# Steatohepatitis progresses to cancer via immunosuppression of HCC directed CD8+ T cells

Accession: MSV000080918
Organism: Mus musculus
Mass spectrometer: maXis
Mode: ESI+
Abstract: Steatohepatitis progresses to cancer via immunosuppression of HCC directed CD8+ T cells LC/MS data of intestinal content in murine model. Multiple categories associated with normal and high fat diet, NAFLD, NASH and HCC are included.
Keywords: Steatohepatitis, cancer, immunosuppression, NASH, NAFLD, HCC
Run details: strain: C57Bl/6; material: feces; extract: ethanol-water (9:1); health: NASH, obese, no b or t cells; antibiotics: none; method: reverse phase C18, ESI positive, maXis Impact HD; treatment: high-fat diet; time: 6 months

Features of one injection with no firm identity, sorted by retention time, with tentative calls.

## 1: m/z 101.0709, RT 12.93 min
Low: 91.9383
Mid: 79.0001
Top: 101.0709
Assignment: Best ion formula, uncertain: C4H9N2O+. A better scan would help confirm this.

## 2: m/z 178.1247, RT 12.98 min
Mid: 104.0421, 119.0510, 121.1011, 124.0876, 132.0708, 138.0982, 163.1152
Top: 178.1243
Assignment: Best ion formula, uncertain: C11H16NO+. A better scan would help confirm this.

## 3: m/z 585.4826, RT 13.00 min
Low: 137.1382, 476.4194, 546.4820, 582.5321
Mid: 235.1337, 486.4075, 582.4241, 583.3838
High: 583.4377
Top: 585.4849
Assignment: Best ion formula, uncertain: C36H66NaO4+. Another ion of the same compound would help confirm this.

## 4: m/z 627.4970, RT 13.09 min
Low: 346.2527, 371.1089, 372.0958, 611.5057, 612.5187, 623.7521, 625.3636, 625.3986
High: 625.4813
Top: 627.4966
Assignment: Best ion formula, uncertain: C40H67O5+. A better scan would help confirm this.

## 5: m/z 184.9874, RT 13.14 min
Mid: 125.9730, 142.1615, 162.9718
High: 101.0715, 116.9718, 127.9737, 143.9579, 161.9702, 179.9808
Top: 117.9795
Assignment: Reads as inorganic or metal-containing ion.

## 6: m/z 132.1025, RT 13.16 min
Low: 100.0191, 110.0132, 116.9751, 120.0258
Mid: 87.0982, 121.9699
Top: 86.0963 [C5H12N+ loss of CH2O2], 132.1024 [C6H14NO2+ (precursor)]
Assignment: Tentatively Leucine, CC(C)CC(N)C(=O)O or a related isomer (C6H13NO2, [M+H]+). Likely class: Carboxylic acids and derivatives. A better scan would help confirm this.
Possible structures for C6H13NO2 [M+H]+ (probability): Leucine, CC(C)CC(N)C(=O)O (0.59); Isoleucine, CCC(C)C(N)C(=O)O (0.05); not listed (0.36)

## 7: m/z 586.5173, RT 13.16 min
Mid: 550.5015 [C38H64NO+ loss of 2 H2O], 570.5106, 584.4384, 584.4828
High: 265.2764, 282.2801 [C18H36NO+], 569.5097, 583.4706
Top: 264.2690 [C18H34N+], 568.5114 [C38H66NO2+ loss of H2O]
Assignment: Tentatively the lipid Cer 38:5;O2 (C38H67NO3, [M+H]+).

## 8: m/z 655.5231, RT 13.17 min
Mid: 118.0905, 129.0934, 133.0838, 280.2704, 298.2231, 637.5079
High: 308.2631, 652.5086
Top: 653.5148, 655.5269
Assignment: The ion is C37H71N2O7+. A better scan would help confirm this.

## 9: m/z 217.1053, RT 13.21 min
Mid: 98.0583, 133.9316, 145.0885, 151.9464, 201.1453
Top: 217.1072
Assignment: Reads as inorganic or metal-containing ion. A better scan would help confirm this.

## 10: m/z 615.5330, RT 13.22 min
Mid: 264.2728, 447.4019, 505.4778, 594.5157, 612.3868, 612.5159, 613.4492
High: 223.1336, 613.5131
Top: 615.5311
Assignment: Ranked ion formulas (unconfirmed): C35H71N2O6+, score 0.10.

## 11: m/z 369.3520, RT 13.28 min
Mid: 81.0694 [C6H9+], 97.1009 [C7H13+], 109.1033 [C8H13+], 111.1184 [C8H15+], 133.0971, 161.1340 [C12H17+], 201.1619, 259.2338
High: 147.1182 [C11H15+]
Top: 369.3508 [C27H45+ (precursor)]
Assignment: Best ion formula, uncertain: C27H45+.

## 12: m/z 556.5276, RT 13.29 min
Mid: 252.2707 [C17H34N+]
High: 265.2736, 282.2833 [C18H36NO+], 300.2859, 518.4965, 536.4995, 537.4974, 538.5158 [C34H68NO3+ loss of H2O]
Top: 264.2693 [C18H34N+], 556.5278 [C34H70NO4+ (precursor)]
Assignment: C34H70NO4+; most likely C34H69NO4 as [M+H]+. No structure assigned. A better scan would help confirm this.

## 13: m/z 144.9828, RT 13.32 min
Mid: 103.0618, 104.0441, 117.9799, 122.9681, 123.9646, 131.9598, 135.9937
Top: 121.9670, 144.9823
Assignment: Reads as inorganic or metal-containing ion.

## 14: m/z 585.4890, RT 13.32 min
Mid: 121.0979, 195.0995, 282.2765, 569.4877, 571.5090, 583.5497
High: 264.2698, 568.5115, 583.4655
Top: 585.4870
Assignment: Best ion formula, uncertain: C38H65O4+. A better scan would help confirm this.

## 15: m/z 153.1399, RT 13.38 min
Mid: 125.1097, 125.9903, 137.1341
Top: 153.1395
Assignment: Best ion formula, uncertain: C9H17N2+.

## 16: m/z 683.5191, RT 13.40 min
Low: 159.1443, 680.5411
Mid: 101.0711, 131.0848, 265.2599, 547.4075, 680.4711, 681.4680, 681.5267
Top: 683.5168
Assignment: Best ion formula, uncertain: C41H72NaO6+. Another ion of the same compound would help confirm this.

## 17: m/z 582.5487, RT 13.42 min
Mid: 266.2482 [C17H32NO+], 567.4969
High: 264.2684 [C18H34N+], 265.2517 [C18H33O+], 282.2809 [C18H36NO+], 283.2604, 300.2897 [C18H38NO2+], 562.5424, 564.5381 [C36H70NO3+ loss of H2O]
Top: 582.5463 [C36H72NO4+ (precursor)]
Assignment: Best ion formula, uncertain: C36H72NO4+.

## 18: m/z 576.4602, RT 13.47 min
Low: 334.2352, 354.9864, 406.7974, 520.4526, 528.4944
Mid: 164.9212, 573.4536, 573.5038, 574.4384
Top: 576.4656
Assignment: Best ion formula, uncertain: C33H63NNaO5+. Another ion of the same compound would help confirm this.

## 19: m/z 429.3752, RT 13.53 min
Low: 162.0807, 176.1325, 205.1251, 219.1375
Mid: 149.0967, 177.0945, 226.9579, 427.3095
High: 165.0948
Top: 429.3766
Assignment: The ion is C29H49O2+.

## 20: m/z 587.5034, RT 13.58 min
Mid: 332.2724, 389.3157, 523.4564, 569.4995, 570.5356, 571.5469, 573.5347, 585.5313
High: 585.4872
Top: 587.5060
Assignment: Best ion formula, uncertain: C38H67O4+. A better scan would help confirm this.

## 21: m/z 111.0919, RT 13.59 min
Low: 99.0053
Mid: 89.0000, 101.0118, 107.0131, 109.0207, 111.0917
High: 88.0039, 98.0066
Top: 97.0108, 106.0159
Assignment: Best ion formula, uncertain: C6H11N2+. A better scan would help confirm this. Much of the strong signal is not assigned to this ion.

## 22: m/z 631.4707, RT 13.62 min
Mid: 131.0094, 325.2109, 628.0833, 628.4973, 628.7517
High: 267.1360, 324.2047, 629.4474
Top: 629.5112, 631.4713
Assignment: Best ion formula, uncertain: C40H64NaO4+. Another ion of the same compound would help confirm this.

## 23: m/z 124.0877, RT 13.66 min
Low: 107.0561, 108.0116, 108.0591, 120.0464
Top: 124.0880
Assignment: Best ion formula, uncertain: C6H10N3+.

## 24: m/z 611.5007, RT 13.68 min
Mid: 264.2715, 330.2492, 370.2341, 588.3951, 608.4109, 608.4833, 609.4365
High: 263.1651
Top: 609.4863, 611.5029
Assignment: Best ion formula, uncertain: C40H67O4+. A better scan would help confirm this.

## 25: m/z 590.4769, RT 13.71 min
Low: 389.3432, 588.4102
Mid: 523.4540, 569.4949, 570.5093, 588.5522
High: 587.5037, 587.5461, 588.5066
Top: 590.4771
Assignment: The ion is C34H65NNaO5+. Another ion of the same compound would help confirm this. Much of the strong signal is not assigned to this ion.

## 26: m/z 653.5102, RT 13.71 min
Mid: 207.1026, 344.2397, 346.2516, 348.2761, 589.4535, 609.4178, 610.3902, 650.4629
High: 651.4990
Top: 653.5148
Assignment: Best ion formula, uncertain: C40H70NaO5+. Another ion of the same compound would help confirm this.

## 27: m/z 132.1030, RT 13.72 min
Low: 97.0109, 100.8795, 121.9646
Mid: 87.0934, 111.0192, 114.0905 [C6H12NO+ loss of H2O]
High: 86.0957 [C5H12N+ loss of CH2O2]
Top: 132.1025 [C6H14NO2+ (precursor)]
Assignment: Tentatively Leucine, CC(C)CC(N)C(=O)O or a related isomer (C6H13NO2, [M+H]+).
Possible structures for C6H13NO2 [M+H]+ (probability): Leucine, CC(C)CC(N)C(=O)O (0.69); Isoleucine, CCC(C)C(N)C(=O)O (0.05); not listed (0.26)

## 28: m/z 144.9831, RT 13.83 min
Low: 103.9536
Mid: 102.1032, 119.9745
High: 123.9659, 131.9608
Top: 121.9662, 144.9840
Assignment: Best ion formula, uncertain: C5H2N2NaS+. A better scan would help confirm this. Much of the strong signal is not assigned to this ion.

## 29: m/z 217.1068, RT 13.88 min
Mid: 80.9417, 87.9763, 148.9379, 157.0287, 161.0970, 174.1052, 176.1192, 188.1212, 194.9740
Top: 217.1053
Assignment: Reads as inorganic or metal-containing ion. A better scan would help confirm this.

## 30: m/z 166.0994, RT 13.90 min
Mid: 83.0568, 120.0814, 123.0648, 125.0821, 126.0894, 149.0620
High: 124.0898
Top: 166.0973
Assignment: The ion is C8H12N3O+. A better scan would help confirm this.

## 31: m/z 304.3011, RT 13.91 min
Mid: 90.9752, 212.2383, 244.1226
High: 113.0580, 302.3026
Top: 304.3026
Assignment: Best ion formula, uncertain: C21H38N+.

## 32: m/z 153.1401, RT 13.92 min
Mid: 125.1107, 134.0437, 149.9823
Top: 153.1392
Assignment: Best ion formula, uncertain: C9H17N2+.

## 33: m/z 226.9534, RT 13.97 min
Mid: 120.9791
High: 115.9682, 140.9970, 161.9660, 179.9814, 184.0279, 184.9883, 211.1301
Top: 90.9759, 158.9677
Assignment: Reads as inorganic or metal-containing ion.

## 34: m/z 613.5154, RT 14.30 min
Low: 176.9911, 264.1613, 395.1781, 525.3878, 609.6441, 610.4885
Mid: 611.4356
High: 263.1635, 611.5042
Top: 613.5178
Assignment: Best ion formula, uncertain: C40H69O4+. A better scan would help confirm this.
